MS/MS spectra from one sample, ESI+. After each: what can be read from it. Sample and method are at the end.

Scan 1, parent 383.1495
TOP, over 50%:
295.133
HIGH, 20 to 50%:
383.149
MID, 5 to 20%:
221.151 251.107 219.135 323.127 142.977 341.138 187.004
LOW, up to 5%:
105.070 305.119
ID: Mass differences fit C5H8O4 to 251.107. Tentative formulas, best first: C17H28NaO6S+ 0.08. RT 15.9 min.

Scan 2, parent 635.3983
TOP, over 50%:
563.376 [C27H56NaO10+ loss of C3H4O2] 635.397 [C30H60NaO12+ precursor]
HIGH, 20 to 50%:
564.380
LOW, up to 5%:
505.335 103.039 97.100
ID: C30H60NaO12+; most likely C30H60O12 as [M+Na]+. No structure assigned. Another ion of the same compound would help confirm this. Estimated probability 0.76. RT 15.6 min.

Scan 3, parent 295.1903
TOP, over 50%:
221.117 [C13H17O3+ loss of C4H10O]
HIGH, 20 to 50%:
193.122 [C12H17O2+ loss of C5H10O2] 85.028 [C4H5O2+] 175.112 [C12H15O+ loss of C5H12O3] 101.023 [C4H5O3+ loss of C13H22O] 139.112 [C9H15O+ loss of C8H12O3] 239.127 [C13H19O4+ loss of C4H8]
MID, 5 to 20%:
203.106 165.054 [C9H9O3+ loss of C8H18O] 179.107 [C11H15O2+ loss of C6H12O2] 133.101 [C10H13+ loss of C7H14O4] 161.096 [C11H13O+ loss of C6H14O3] 83.085 [C6H11+] 57.070 [C4H9+]
ID: C17H27O4+; most likely C17H26O4 as [M+H]+. No structure assigned. Estimated probability 0.87. RT 17.1 min.

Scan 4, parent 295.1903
TOP, over 50%:
221.117 [C13H17O3+ loss of C4H10O]
HIGH, 20 to 50%:
193.122 [C12H17O2+ loss of C5H10O2] 85.028 [C4H5O2+] 175.111 [C12H15O+ loss of C5H12O3] 101.023 [C4H5O3+ loss of C13H22O] 139.112 [C9H15O+ loss of C8H12O3] 239.127 [C13H19O4+ loss of C4H8]
MID, 5 to 20%:
203.106 165.054 [C9H9O3+ loss of C8H18O] 179.106 [C11H15O2+ loss of C6H12O2] 133.101 [C10H13+ loss of C7H14O4] 161.096 [C11H13O+ loss of C6H14O3] 83.085 [C6H11+] 121.101 [C9H13+ loss of C8H14O4]
ID: C17H27O4+; most likely C17H26O4 as [M+H]+. No structure assigned. Estimated probability 0.88. RT 16.6 min.

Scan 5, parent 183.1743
TOP, over 50%:
183.174 [C12H23O+ precursor] 109.101 [C8H13+ loss of C4H10O]
HIGH, 20 to 50%:
165.164 [C12H21+ loss of H2O] 95.085 [C7H11+ loss of C5H12O] 105.033 57.070 [C4H9+ loss of C8H14O]
MID, 5 to 20%:
83.085 [C6H11+ loss of C6H12O] 155.085 97.101 [C7H13+ loss of C5H10O] 113.096 [C7H13O+ loss of C5H10] 123.117 [C9H15+ loss of C3H8O] 98.984 57.068
LOW, up to 5%:
168.093
ID: C12H23O+; most likely C12H22O as [M+H]+. No structure assigned. Estimated probability 0.81. RT 15.8 min.

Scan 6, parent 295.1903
TOP, over 50%:
221.117 [C13H17O3+ loss of C4H10O] 193.122 [C12H17O2+ loss of C5H10O2] 175.112 [C12H15O+ loss of C5H12O3]
HIGH, 20 to 50%:
85.028 [C4H5O2+] 83.085 [C6H11+] 101.023 [C4H5O3+ loss of C13H22O] 249.185 [C16H25O2+ loss of CH2O2] 139.112 [C9H15O+ loss of C8H12O3] 239.128 [C13H19O4+ loss of C4H8] 165.055 [C9H9O3+ loss of C8H18O]
MID, 5 to 20%:
179.107 [C11H15O2+ loss of C6H12O2] 137.060 [C8H9O2+ loss of C9H18O2] 203.107 121.101 [C9H13+ loss of C8H14O4]
ID: C17H27O4+; most likely C17H26O4 as [M+H]+. No structure assigned. Estimated probability 0.85. RT 16.3 min.

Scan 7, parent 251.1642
TOP, over 50%:
195.101 [C11H15O3+ loss of C4H8] 251.164 [C15H23O3+ precursor]
MID, 5 to 20%:
139.039 [C7H7O3+ loss of C8H16] 57.070 [C4H9+ loss of C11H14O3] 195.136
LOW, up to 5%:
177.127 [C12H17O+ loss of C3H6O2] 233.153
ID: [M+H]+ of C15H22O3; a weak lead is 3,5-Di-Tert-Butyl-4-Hydroxybenzoic Acid, CC(C)(C)c1cc(C(=O)O)cc(C(C)(C)C)c1O or something close to it. Likely class: Benzene and substituted derivatives. Estimated probability 0.56. RT 17.2 min.
Candidates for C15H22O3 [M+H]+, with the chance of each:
- 0.28 3,5-Di-Tert-Butyl-4-Hydroxybenzoic Acid, CC(C)(C)c1cc(C(=O)O)cc(C(C)(C)C)c1O
- 0.72 other

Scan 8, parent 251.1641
TOP, over 50%:
195.101 [C11H15O3+ loss of C4H8] 251.164 [C15H23O3+ precursor]
MID, 5 to 20%:
139.039 [C7H7O3+ loss of C8H16] 57.070 [C4H9+ loss of C11H14O3]
LOW, up to 5%:
196.105
ID: [M+H]+ of C15H22O3; a weak lead is 3,5-Di-Tert-Butyl-4-Hydroxybenzoic Acid, CC(C)(C)c1cc(C(=O)O)cc(C(C)(C)C)c1O or something close to it. Estimated probability 0.57. RT 16.6 min.
Candidates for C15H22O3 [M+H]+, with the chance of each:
- 0.28 3,5-Di-Tert-Butyl-4-Hydroxybenzoic Acid, CC(C)(C)c1cc(C(=O)O)cc(C(C)(C)C)c1O
- 0.72 other

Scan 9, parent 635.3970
TOP, over 50%:
563.375 [C27H56NaO10+ loss of C3H4O2] 635.397 [C30H60NaO12+ precursor]
HIGH, 20 to 50%:
564.379
LOW, up to 5%:
505.334
ID: Tentative composition C30H60NaO12+. Another ion of the same compound would help confirm this. Estimated probability 0.72. RT 15.4 min.

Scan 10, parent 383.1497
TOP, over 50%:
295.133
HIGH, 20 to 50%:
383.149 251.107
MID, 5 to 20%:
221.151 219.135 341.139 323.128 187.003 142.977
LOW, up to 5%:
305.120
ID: Mass differences fit C5H8O4 to 251.107. Tentative formulas, best first: C17H28NaO6S+ 0.10. RT 15.7 min.

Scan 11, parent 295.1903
TOP, over 50%:
221.117 [C13H17O3+ loss of C4H10O]
HIGH, 20 to 50%:
193.122 [C12H17O2+ loss of C5H10O2] 85.028 [C4H5O2+] 101.023 [C4H5O3+ loss of C13H22O] 175.112 [C12H15O+ loss of C5H12O3] 239.127 [C13H19O4+ loss of C4H8] 139.112 [C9H15O+ loss of C8H12O3]
MID, 5 to 20%:
165.054 [C9H9O3+ loss of C8H18O] 203.106 179.107 [C11H15O2+ loss of C6H12O2] 161.096 [C11H13O+ loss of C6H14O3] 133.101 [C10H13+ loss of C7H14O4] 83.085 [C6H11+] 57.070 [C4H9+]
ID: C17H27O4+; most likely C17H26O4 as [M+H]+. No structure assigned. Estimated probability 0.87. RT 16.1 min.

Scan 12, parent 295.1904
TOP, over 50%:
221.117 [C13H17O3+ loss of C4H10O]
HIGH, 20 to 50%:
193.122 [C12H17O2+ loss of C5H10O2] 85.028 [C4H5O2+] 175.112 [C12H15O+ loss of C5H12O3] 101.023 [C4H5O3+ loss of C13H22O] 139.112 [C9H15O+ loss of C8H12O3] 239.127 [C13H19O4+ loss of C4H8]
MID, 5 to 20%:
203.106 165.054 [C9H9O3+ loss of C8H18O] 179.106 [C11H15O2+ loss of C6H12O2] 133.101 [C10H13+ loss of C7H14O4] 161.096 [C11H13O+ loss of C6H14O3] 83.085 [C6H11+] 121.101 [C9H13+ loss of C8H14O4]
ID: C17H27O4+; most likely C17H26O4 as [M+H]+. No structure assigned. Estimated probability 0.87. RT 17.0 min.

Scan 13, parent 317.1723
TOP, over 50%:
261.110 [C13H18NaO4+ loss of C4H8] 317.173 [C17H26NaO4+ precursor]
HIGH, 20 to 50%:
271.169
LOW, up to 5%:
299.166 299.197
ID: C17H26NaO4+; most likely C17H26O4 as [M+Na]+. No structure assigned. Another ion of the same compound would help confirm this. Estimated probability 0.86. RT 16.8 min.

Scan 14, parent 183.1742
TOP, over 50%:
183.174 [C12H23O+ precursor]
HIGH, 20 to 50%:
109.101 [C8H13+ loss of C4H10O] 95.085 [C7H11+ loss of C5H12O] 165.164 [C12H21+ loss of H2O] 57.070 [C4H9+ loss of C8H14O] 105.033
MID, 5 to 20%:
83.085 [C6H11+ loss of C6H12O] 97.101 [C7H13+ loss of C5H10O] 113.096 [C7H13O+ loss of C5H10] 123.117 [C9H15+ loss of C3H8O] 155.085
LOW, up to 5%:
81.070 [C6H9+ loss of C6H14O] 165.055 137.059
ID: C12H23O+; most likely C12H22O as [M+H]+. No structure assigned. Estimated probability 0.82. RT 16.0 min.

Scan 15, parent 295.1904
TOP, over 50%:
221.117 [C13H17O3+ loss of C4H10O]
HIGH, 20 to 50%:
193.122 [C12H17O2+ loss of C5H10O2] 85.028 [C4H5O2+] 175.112 [C12H15O+ loss of C5H12O3] 101.023 [C4H5O3+ loss of C13H22O] 139.112 [C9H15O+ loss of C8H12O3] 239.127 [C13H19O4+ loss of C4H8]
MID, 5 to 20%:
203.106 165.054 [C9H9O3+ loss of C8H18O] 179.106 [C11H15O2+ loss of C6H12O2] 133.101 [C10H13+ loss of C7H14O4] 161.096 [C11H13O+ loss of C6H14O3] 83.085 [C6H11+] 57.070 [C4H9+]
ID: C17H27O4+; most likely C17H26O4 as [M+H]+. No structure assigned. Estimated probability 0.88. RT 17.0 min.

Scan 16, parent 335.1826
TOP, over 50%:
335.183 [C17H28NaO5+ precursor]
HIGH, 20 to 50%:
317.172 [C17H26NaO4+ loss of H2O]
MID, 5 to 20%:
220.107
LOW, up to 5%:
318.176 205.083 [C10H14NaO3+ loss of C7H14O2] 221.110 261.109 [C13H18NaO4+ loss of C4H10O] 289.178 177.053 141.016
ID: C17H28NaO5+; most likely C17H28O5 as [M+Na]+. No structure assigned. Estimated probability 0.78. RT 16.5 min.

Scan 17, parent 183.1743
TOP, over 50%:
105.033 183.174 [C12H23O+ precursor] 109.101 [C8H13+ loss of C4H10O]
HIGH, 20 to 50%:
165.164 [C12H21+ loss of H2O] 95.085 [C7H11+ loss of C5H12O] 57.070 [C4H9+ loss of C8H14O] 83.085 [C6H11+ loss of C6H12O]
MID, 5 to 20%:
97.101 [C7H13+ loss of C5H10O] 113.096 [C7H13O+ loss of C5H10] 155.085 98.984 123.117 [C9H15+ loss of C3H8O] 168.093 123.080
ID: C12H23O+; most likely C12H22O as [M+H]+. No structure assigned. Estimated probability 0.82. RT 15.8 min.

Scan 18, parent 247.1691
TOP, over 50%:
247.169 [C16H23O2+ precursor] 191.107 [C12H15O2+ loss of C4H8]
MID, 5 to 20%:
192.110
ID: C16H23O2+; most likely C16H22O2 as [M+H]+. No structure assigned. Estimated probability 0.79. RT 15.6 min.
Candidates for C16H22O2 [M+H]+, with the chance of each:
- 0.10 2,5-bis(3-methylbut-2-enyl)benzene-1,4-diol, CC(C)=CCc1cc(O)c(CC=C(C)C)cc1O
- 0.90 other

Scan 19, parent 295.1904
TOP, over 50%:
221.117 [C13H17O3+ loss of C4H10O] 193.122 [C12H17O2+ loss of C5H10O2] 175.112 [C12H15O+ loss of C5H12O3]
HIGH, 20 to 50%:
85.028 [C4H5O2+] 101.023 [C4H5O3+ loss of C13H22O] 83.085 [C6H11+] 139.112 [C9H15O+ loss of C8H12O3] 239.127 [C13H19O4+ loss of C4H8]
MID, 5 to 20%:
165.055 [C9H9O3+ loss of C8H18O] 249.185 [C16H25O2+ loss of CH2O2] 179.107 [C11H15O2+ loss of C6H12O2] 203.106 133.101 [C10H13+ loss of C7H14O4] 121.101 [C9H13+ loss of C8H14O4]
ID: C17H27O4+; most likely C17H26O4 as [M+H]+. No structure assigned. Estimated probability 0.86. RT 16.3 min.

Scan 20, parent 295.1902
TOP, over 50%:
221.117 [C13H17O3+ loss of C4H10O]
HIGH, 20 to 50%:
193.122 [C12H17O2+ loss of C5H10O2] 85.028 [C4H5O2+] 175.111 [C12H15O+ loss of C5H12O3] 101.023 [C4H5O3+ loss of C13H22O] 139.112 [C9H15O+ loss of C8H12O3] 239.127 [C13H19O4+ loss of C4H8]
MID, 5 to 20%:
203.106 179.106 [C11H15O2+ loss of C6H12O2] 165.054 [C9H9O3+ loss of C8H18O] 133.101 [C10H13+ loss of C7H14O4] 161.096 [C11H13O+ loss of C6H14O3] 83.085 [C6H11+] 57.070 [C4H9+]
ID: C17H27O4+; most likely C17H26O4 as [M+H]+. No structure assigned. Estimated probability 0.87. RT 17.1 min.

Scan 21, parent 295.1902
TOP, over 50%:
221.117 [C13H17O3+ loss of C4H10O]
HIGH, 20 to 50%:
85.028 [C4H5O2+] 193.122 [C12H17O2+ loss of C5H10O2] 101.023 [C4H5O3+ loss of C13H22O] 175.112 [C12H15O+ loss of C5H12O3] 139.112 [C9H15O+ loss of C8H12O3] 239.127 [C13H19O4+ loss of C4H8]
MID, 5 to 20%:
203.106 165.054 [C9H9O3+ loss of C8H18O] 179.106 [C11H15O2+ loss of C6H12O2] 161.096 [C11H13O+ loss of C6H14O3] 133.101 [C10H13+ loss of C7H14O4] 83.085 [C6H11+] 57.070 [C4H9+]
ID: C17H27O4+; most likely C17H26O4 as [M+H]+. No structure assigned. Estimated probability 0.87. RT 16.1 min.

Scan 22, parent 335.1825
TOP, over 50%:
335.182 [C17H28NaO5+ precursor]
HIGH, 20 to 50%:
317.172 [C17H26NaO4+ loss of H2O]
MID, 5 to 20%:
220.107
LOW, up to 5%:
318.175 205.083 [C10H14NaO3+ loss of C7H14O2] 221.110 261.109 [C13H18NaO4+ loss of C4H10O] 177.052 289.177 141.016
ID: C17H28NaO5+; most likely C17H28O5 as [M+Na]+. No structure assigned. Estimated probability 0.78. RT 16.5 min.

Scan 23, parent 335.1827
TOP, over 50%:
335.182 [C17H28NaO5+ precursor]
HIGH, 20 to 50%:
220.107 317.172 [C17H26NaO4+ loss of H2O]
MID, 5 to 20%:
205.083 [C10H14NaO3+ loss of C7H14O2] 317.208
LOW, up to 5%:
247.203 [C15H28NaO+ loss of C2O4] 177.052 [C8H10NaO3+ loss of C9H18O2] 231.175 [C16H23O+ loss of CH5NaO4] 273.219 109.101 [C8H13+] 221.112 289.213 137.096 234.157
ID: C17H28NaO5+; most likely C17H28O5 as [M+Na]+. No structure assigned. Estimated probability 0.75. RT 16.3 min.

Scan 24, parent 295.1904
TOP, over 50%:
221.117 [C13H17O3+ loss of C4H10O]
HIGH, 20 to 50%:
85.028 [C4H5O2+] 193.122 [C12H17O2+ loss of C5H10O2] 175.111 [C12H15O+ loss of C5H12O3] 101.023 [C4H5O3+ loss of C13H22O] 139.112 [C9H15O+ loss of C8H12O3] 239.127 [C13H19O4+ loss of C4H8]
MID, 5 to 20%:
203.106 165.054 [C9H9O3+ loss of C8H18O] 179.106 [C11H15O2+ loss of C6H12O2] 133.101 [C10H13+ loss of C7H14O4] 161.096 [C11H13O+ loss of C6H14O3] 83.085 [C6H11+] 57.070 [C4H9+]
ID: C17H27O4+; most likely C17H26O4 as [M+H]+. No structure assigned. Estimated probability 0.88. RT 16.8 min.

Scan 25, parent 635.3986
TOP, over 50%:
563.376 [C27H56NaO10+ loss of C3H4O2] 635.397 [C30H60NaO12+ precursor]
MID, 5 to 20%:
564.379
ID: Tentative composition C30H60NaO12+. Another ion of the same compound would help confirm this. Estimated probability 0.74. RT 15.6 min.

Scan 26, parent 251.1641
TOP, over 50%:
195.101 [C11H15O3+ loss of C4H8] 251.164 [C15H23O3+ precursor]
MID, 5 to 20%:
139.039 [C7H7O3+ loss of C8H16] 57.070 [C4H9+ loss of C11H14O3]
LOW, up to 5%:
196.105 181.086 191.143 233.154
ID: [M+H]+ of C15H22O3; a weak lead is 3,5-Di-Tert-Butyl-4-Hydroxybenzoic Acid, CC(C)(C)c1cc(C(=O)O)cc(C(C)(C)C)c1O or something close to it. Likely class: Benzene and substituted derivatives. Estimated probability 0.56. RT 16.8 min.
Candidates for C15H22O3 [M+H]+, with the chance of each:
- 0.28 3,5-Di-Tert-Butyl-4-Hydroxybenzoic Acid, CC(C)(C)c1cc(C(=O)O)cc(C(C)(C)C)c1O
- 0.72 other

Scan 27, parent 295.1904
TOP, over 50%:
221.117 [C13H17O3+ loss of C4H10O]
HIGH, 20 to 50%:
85.028 [C4H5O2+] 193.122 [C12H17O2+ loss of C5H10O2] 175.112 [C12H15O+ loss of C5H12O3] 101.023 [C4H5O3+ loss of C13H22O] 139.112 [C9H15O+ loss of C8H12O3] 239.128 [C13H19O4+ loss of C4H8]
MID, 5 to 20%:
203.106 165.055 [C9H9O3+ loss of C8H18O] 179.107 [C11H15O2+ loss of C6H12O2] 161.096 [C11H13O+ loss of C6H14O3] 133.101 [C10H13+ loss of C7H14O4] 83.085 [C6H11+] 121.101 [C9H13+ loss of C8H14O4]
ID: C17H27O4+; most likely C17H26O4 as [M+H]+. No structure assigned. Estimated probability 0.87. RT 16.8 min.

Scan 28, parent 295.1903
TOP, over 50%:
221.117 [C13H17O3+ loss of C4H10O] 193.122 [C12H17O2+ loss of C5H10O2]
HIGH, 20 to 50%:
85.028 [C4H5O2+] 175.112 [C12H15O+ loss of C5H12O3] 101.023 [C4H5O3+ loss of C13H22O] 139.112 [C9H15O+ loss of C8H12O3] 239.128 [C13H19O4+ loss of C4H8]
MID, 5 to 20%:
203.106 179.107 [C11H15O2+ loss of C6H12O2] 165.055 [C9H9O3+ loss of C8H18O] 83.085 [C6H11+] 133.101 [C10H13+ loss of C7H14O4] 161.096 [C11H13O+ loss of C6H14O3] 57.070 [C4H9+]
ID: C17H27O4+; most likely C17H26O4 as [M+H]+. No structure assigned. Estimated probability 0.87. RT 16.6 min.

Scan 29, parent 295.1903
TOP, over 50%:
221.117 [C13H17O3+ loss of C4H10O]
HIGH, 20 to 50%:
85.028 [C4H5O2+] 193.122 [C12H17O2+ loss of C5H10O2] 101.023 [C4H5O3+ loss of C13H22O] 175.112 [C12H15O+ loss of C5H12O3] 239.128 [C13H19O4+ loss of C4H8] 139.112 [C9H15O+ loss of C8H12O3]
MID, 5 to 20%:
165.055 [C9H9O3+ loss of C8H18O] 203.106 179.107 [C11H15O2+ loss of C6H12O2] 161.096 [C11H13O+ loss of C6H14O3] 133.101 [C10H13+ loss of C7H14O4] 222.120 83.085 [C6H11+]
ID: C17H27O4+; most likely C17H26O4 as [M+H]+. No structure assigned. Estimated probability 0.87. RT 16.0 min.

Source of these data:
Source: Ostreopsis
Instrument: LTQ Orbitrap Elite
Study design: Non-targeted LC-MS/MS of the exometabolome of an Ostreopsis dinoflagellate culture. Supernatant was extracted on PPL cartridges at pH 2 and pH 8 and compared with blanks and a palytoxin standard.
Extract: PPL solid phase extraction at pH 8
Material: culture supernatant
Project: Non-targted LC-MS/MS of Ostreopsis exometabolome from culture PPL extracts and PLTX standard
